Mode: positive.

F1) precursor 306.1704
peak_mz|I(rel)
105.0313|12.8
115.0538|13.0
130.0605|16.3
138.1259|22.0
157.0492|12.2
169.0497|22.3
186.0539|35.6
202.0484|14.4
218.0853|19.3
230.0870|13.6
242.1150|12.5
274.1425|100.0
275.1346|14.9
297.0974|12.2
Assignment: Main product ions: 274.1425 C16H20NO3+, 169.0497 C8H9O4+, 157.0492 C7H9O4+, 115.0538 C9H7+. Tentative composition C17H24NO4+. Observed at 202 s.

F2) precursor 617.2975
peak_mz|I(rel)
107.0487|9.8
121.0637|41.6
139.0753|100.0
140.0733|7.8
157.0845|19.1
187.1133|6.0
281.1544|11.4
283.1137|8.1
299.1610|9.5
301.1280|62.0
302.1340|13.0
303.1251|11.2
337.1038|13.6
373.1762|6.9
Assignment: Tentative composition C33H45O11+. This scan alone may not settle the call. (p = 0.77). Observed at 215 s.

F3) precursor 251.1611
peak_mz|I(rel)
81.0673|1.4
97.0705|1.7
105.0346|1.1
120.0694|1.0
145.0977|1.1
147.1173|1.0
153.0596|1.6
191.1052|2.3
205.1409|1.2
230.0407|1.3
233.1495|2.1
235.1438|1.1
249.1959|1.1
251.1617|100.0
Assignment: Losses from the precursor: H2O to 233.1495. Tentative composition C13H24NaO3+. This scan alone may not settle the call. Observed at 224 s.

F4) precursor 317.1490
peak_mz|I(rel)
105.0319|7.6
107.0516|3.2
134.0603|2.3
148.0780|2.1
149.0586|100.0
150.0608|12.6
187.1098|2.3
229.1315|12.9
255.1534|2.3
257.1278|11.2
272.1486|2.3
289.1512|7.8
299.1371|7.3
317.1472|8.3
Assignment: Losses from the precursor: C2H4O2 to 257.1278. Likely formula C17H20N2O4 ([M+H]+, ion C17H21N2O4+). This scan alone may not settle the call. (p = 0.77). Observed at 203 s.

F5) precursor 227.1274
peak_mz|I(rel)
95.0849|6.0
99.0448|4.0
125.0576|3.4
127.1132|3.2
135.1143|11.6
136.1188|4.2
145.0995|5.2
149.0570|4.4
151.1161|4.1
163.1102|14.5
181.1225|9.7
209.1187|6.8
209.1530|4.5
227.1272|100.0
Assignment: Losses from the precursor: CH2O2 to 181.1225, CH2O2 + H2O to 163.1102, C5H8O4 to 95.0849. The ion is C12H19O4+. This scan alone may not settle the call. Observed at 212 s.

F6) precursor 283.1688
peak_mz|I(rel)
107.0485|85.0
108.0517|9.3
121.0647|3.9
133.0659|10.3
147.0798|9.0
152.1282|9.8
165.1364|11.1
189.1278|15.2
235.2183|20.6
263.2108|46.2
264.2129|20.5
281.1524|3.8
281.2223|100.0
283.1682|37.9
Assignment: Tentative composition C19H23O2+. This scan alone may not settle the call. Observed at 208 s.

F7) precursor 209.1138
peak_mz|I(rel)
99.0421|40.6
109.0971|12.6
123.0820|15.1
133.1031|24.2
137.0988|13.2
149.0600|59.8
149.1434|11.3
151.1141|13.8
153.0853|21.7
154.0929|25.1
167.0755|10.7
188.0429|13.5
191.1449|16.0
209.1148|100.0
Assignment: Tentative composition C10H18NaO3+. This scan alone may not settle the call. Some main peaks are unassigned, so the spectrum may be mixed. Observed at 205 s.

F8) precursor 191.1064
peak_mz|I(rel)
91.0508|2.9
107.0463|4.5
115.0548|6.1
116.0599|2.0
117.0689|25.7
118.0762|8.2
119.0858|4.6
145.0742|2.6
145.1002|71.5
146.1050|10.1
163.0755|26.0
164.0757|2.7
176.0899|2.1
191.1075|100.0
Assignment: Losses from the precursor: C2H4 to 163.0755, CH2O2 to 145.1002. The ion is C12H15O2+. This scan alone may not settle the call. (p = 0.95). Observed at 208 s.

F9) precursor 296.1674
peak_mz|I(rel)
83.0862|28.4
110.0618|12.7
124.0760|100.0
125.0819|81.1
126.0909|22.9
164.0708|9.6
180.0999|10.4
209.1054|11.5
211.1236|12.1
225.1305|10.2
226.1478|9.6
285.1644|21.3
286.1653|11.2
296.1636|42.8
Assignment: Small ions: 126.0909 C7H12NO+, 125.0819 C5H9N4+, 124.0760 C7H10NO+. Observed at 211 s.

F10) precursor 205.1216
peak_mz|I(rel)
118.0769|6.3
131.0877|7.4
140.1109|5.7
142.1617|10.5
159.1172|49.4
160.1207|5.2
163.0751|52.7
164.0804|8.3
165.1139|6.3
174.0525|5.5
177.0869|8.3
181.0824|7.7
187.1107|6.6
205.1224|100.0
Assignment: Losses from the precursor: H2O to 187.1107, C3H6 to 163.0751. Fragment formulas: 187.1107 C13H15O+, 163.0751 C10H11O2+, 159.1172 C12H15+. Tentative composition C13H17O2+. (p = 0.84). Observed at 203 s.

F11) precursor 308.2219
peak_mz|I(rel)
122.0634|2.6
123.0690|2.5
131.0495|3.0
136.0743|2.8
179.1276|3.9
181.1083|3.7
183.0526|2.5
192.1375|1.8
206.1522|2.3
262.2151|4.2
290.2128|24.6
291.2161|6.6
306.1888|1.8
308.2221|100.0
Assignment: Losses from the precursor: CH2O2 to 262.2151. Assigned ions: 262.2151 C17H28NO+, 192.1375 C12H18NO+, 136.0743 C8H10NO+, 131.0495 C9H7O+. Likely formula C18H29NO3 ([M+H]+, ion C18H30NO3+). Observed at 214 s.

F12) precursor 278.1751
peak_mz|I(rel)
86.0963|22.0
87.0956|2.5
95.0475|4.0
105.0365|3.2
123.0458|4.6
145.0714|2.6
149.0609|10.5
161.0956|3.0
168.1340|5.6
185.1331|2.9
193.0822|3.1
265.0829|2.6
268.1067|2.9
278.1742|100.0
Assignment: Peaks explained: 161.0956 C11H13O+, 86.0963 C5H12N+. The ion is C16H24NO3+. Observed at 222 s.

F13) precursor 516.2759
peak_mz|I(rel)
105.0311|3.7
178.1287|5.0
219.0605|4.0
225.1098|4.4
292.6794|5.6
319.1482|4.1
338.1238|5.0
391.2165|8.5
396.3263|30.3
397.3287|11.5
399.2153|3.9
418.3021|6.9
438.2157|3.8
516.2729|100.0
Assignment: Tentative composition C27H43NNaO5S+. Another ion of the same compound would help confirm this. Observed at 215 s.

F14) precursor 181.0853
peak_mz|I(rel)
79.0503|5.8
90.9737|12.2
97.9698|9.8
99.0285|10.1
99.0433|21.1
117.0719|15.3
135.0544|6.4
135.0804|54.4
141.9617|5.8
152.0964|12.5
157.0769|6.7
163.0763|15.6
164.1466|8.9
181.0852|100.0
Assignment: Losses from the precursor: CH2O2 to 135.0804. Assigned ions: 135.0804 C9H11O+, 99.0433 C5H7O2+. The ion is C10H13O3+. Observed at 220 s.

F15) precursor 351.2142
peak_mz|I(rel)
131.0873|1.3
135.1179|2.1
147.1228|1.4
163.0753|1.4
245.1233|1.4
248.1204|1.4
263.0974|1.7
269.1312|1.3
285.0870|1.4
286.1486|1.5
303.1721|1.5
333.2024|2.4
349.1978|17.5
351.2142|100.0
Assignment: Losses from the precursor: H2O to 333.2024. Tentative composition C18H32NaO5+. This scan alone may not settle the call. Observed at 218 s.

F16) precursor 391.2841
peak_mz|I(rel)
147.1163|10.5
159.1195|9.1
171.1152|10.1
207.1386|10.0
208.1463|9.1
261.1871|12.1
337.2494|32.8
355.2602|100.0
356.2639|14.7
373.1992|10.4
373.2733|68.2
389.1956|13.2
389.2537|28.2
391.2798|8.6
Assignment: Losses from the precursor: H2O to 373.2733. Peaks explained: 373.2733 C24H37O3+, 147.1163 C11H15+. The ion is C24H39O4+. Observed at 218 s.

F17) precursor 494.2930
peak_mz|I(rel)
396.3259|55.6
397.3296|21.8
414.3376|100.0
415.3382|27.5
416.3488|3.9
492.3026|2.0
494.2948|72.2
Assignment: Tentative composition C27H44NO5S+. This scan alone may not settle the call. Observed at 215 s.

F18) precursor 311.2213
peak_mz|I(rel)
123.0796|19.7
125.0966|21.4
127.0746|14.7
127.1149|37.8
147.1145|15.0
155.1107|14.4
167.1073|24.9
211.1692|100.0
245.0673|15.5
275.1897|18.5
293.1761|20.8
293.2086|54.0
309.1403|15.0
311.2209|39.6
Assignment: Assigned ions: 211.1692 C13H23O2+, 127.0746 C7H11O2+, 125.0966 C8H13O+, 123.0796 C8H11O+. Likely formula C18H30O4 ([M+H]+, ion C18H31O4+). Observed at 221 s.

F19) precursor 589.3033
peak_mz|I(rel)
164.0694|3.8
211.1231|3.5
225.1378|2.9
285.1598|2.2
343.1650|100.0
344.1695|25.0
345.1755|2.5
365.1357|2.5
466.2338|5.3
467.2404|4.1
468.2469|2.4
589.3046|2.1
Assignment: [M+H]+ of C33H40N4O6; best candidate, uncertain: C=CC1=C(C)C(CC2=NC(=Cc3[nH]c(CC4NC(=O)C(C)=C4CC)c(C)c3CCC(=O)O)C(CCC(=O)O)=C2C)NC1=O. Likely class: Tetrapyrroles and derivatives. (p = 0.55). Observed at 212 s.
Ranked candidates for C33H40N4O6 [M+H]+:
- C=CC1=C(C)C(CC2=NC(=Cc3[nH]c(CC4NC(=O)C(C)=C4CC)c(C)c3CCC(=O)O)C(CCC(=O)O)=C2C)NC1=O (0.55)
- not listed (0.45)

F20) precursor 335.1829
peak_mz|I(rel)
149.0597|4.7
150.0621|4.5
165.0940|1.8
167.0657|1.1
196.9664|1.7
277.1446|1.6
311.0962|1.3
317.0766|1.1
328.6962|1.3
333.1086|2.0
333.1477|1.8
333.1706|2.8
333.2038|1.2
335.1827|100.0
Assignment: Tentative composition C17H28NaO5+. Another ion of the same compound would help confirm this. Observed at 222 s.

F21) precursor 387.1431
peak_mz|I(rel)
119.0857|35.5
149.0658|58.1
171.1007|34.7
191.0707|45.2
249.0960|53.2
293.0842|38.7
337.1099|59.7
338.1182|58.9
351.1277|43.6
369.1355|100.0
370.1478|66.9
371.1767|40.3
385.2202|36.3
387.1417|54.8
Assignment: Small ions: 119.0857 C9H11+. Observed at 214 s.

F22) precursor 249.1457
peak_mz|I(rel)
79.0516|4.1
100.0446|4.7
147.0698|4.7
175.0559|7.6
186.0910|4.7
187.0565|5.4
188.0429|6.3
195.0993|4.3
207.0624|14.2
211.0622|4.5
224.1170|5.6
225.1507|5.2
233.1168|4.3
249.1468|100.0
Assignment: Tentative composition C13H22NaO3+. Another ion of the same compound would help confirm this. Observed at 202 s.

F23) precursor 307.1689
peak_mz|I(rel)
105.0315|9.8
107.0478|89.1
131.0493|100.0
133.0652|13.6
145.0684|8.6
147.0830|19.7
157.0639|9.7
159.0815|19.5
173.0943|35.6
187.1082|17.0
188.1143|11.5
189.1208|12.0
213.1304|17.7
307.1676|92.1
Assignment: Tentative composition C21H23O2+. This scan alone may not settle the call. Observed at 208 s.

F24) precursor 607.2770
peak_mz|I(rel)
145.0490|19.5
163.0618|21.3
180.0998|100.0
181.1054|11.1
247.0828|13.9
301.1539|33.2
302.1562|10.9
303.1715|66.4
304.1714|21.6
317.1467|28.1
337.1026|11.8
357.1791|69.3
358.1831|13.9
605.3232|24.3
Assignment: The ion is C31H43O12+. This scan alone may not settle the call. Observed at 224 s.

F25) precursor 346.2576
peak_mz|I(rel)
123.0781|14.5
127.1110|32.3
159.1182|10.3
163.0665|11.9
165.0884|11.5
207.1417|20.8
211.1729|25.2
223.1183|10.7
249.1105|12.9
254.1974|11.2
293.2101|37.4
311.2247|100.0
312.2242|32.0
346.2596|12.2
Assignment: Tentative composition C18H36NO5+. This scan alone may not settle the call. Observed at 221 s.

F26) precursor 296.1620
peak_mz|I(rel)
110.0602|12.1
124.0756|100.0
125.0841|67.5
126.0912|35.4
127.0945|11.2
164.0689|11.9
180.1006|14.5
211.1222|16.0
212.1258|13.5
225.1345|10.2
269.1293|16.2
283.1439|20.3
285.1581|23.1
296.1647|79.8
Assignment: Small ions: 126.0912 C7H12NO+, 124.0756 C7H10NO+, 110.0602 C6H8NO+. Observed at 207 s.

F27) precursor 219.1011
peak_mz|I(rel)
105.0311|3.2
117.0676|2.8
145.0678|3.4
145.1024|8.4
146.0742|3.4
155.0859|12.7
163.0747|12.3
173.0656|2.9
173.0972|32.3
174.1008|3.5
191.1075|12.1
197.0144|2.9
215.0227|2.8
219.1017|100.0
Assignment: Losses from the precursor: CH2O2 + H2O to 155.0859. The ion is C13H15O3+. This scan alone may not settle the call. Observed at 208 s.

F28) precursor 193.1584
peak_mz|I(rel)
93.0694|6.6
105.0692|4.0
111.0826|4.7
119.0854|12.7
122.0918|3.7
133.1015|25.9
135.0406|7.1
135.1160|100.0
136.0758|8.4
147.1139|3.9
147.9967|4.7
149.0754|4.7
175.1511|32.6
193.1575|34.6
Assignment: Likely formula C13H20O ([M+H]+, ion C13H21O+). This scan alone may not settle the call. (p = 0.75). Observed at 225 s.
Ranked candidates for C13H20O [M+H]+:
- 1-(3-methyl-6-prop-1-en-2-ylcyclohex-2-en-1-yl)propan-2-one, C=C(C)C1CCC(C)=CC1CC(C)=O (0.08)
- CC(=O)CCC1=C(C)C=CCC1(C)C (0.07)
- not listed (0.85)

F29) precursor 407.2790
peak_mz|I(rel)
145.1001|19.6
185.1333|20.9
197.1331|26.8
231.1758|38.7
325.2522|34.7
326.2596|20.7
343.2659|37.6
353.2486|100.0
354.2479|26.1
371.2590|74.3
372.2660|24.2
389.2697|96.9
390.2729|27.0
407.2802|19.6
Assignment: The ion is C24H39O5+. This scan alone may not settle the call. Observed at 216 s.

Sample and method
Sample origin: Homo sapiens
Mass spectrometer: maXis
Sample: material: feces
Study: Danone fermentation study
